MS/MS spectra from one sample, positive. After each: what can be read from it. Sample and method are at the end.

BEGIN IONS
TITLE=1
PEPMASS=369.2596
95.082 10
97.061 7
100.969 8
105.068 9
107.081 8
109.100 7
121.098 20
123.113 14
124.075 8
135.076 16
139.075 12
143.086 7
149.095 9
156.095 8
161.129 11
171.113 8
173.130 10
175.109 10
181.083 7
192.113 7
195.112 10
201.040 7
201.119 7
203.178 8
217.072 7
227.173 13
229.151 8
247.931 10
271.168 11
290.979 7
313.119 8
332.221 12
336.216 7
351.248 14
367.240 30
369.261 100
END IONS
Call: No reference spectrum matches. No confident formula. Fragments with one fitting formula: 143.086 C11H11+, 107.081 C3H11N2O2+. Elutes at 5.0 min.

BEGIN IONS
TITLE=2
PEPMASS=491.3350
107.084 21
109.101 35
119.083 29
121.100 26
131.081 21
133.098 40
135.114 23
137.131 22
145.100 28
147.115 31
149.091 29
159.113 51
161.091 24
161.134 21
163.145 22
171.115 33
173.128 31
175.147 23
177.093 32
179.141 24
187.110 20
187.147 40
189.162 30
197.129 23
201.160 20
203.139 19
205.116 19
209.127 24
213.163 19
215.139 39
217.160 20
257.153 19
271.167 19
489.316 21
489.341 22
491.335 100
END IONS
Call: Ion formula probably C29H47O6+. A better scan would help confirm this. Elutes at 5.0 min.

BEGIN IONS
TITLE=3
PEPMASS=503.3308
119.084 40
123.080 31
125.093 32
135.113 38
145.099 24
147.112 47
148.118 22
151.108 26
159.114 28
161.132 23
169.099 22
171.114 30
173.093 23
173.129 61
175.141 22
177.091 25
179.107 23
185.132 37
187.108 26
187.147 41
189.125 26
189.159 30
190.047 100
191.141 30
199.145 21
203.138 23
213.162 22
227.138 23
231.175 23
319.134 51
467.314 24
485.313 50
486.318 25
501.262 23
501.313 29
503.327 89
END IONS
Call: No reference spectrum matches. No confident formula. Fragments with one fitting formula: 161.132 C12H17+, 147.112 C6H15N2O2+, 135.113 C5H15N2O2+. Elutes at 5.0 min.

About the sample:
Organism: Atta texana
Acquired on: maXis
Setting: fungus garden layer A
Method: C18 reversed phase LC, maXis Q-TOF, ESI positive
Extract: dichloromethane-methanol (2:1)
Material: fungus garden
Title: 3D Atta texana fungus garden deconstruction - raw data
Tags: Atta texana, Fungus-growing Atta texana
Repository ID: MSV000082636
